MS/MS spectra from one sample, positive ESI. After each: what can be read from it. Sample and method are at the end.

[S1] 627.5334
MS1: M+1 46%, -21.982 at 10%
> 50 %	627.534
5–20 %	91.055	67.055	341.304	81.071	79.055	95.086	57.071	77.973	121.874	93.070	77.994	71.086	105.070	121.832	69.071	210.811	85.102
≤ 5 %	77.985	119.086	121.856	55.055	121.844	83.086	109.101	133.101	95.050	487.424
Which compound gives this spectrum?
Best ion formula, uncertain: C41H71O4+. Confidence 0.59. tR 134 s.
Peaks:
55.055 C4H7+
57.071 C4H9+
67.055 C5H7+
69.071 C5H9+
71.086 C5H11+
79.055 C6H7+
81.071 C6H9+
83.086 C6H11+
85.102 C6H13+
91.055 C7H7+
93.070 C7H9+
95.050 C6H7O+
95.086 C7H11+
105.070 C8H9+
109.101 C8H13+
119.086 C9H11+
133.101 C10H13+
627.534 C41H71O4+ (precursor)

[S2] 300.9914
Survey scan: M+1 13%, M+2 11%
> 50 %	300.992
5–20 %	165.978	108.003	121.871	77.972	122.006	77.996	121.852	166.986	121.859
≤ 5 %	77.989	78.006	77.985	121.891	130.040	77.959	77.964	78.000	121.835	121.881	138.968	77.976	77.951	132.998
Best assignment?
Best ion formula, uncertain: C14H9N2S3+. This scan alone may not settle the call. tR 186 s.

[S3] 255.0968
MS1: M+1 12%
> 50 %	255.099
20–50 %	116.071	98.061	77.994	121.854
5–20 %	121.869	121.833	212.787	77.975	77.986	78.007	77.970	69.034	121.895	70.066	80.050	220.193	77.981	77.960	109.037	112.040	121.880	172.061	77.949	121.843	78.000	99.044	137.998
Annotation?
Best ion formula, uncertain: C11H15N2O5+. tR 201 s.

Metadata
Source: Mus musculus
Instrument: Thermo Q Exactive HF hybrid Orbitrap
Sample: treatment: DRP-104 (sirpiglenastat, DON pro-drug); material: cultured cells; chromatography: HILIC; SeQuant ZIC- pHILIC (150 x 2.1mm, 5um)
Data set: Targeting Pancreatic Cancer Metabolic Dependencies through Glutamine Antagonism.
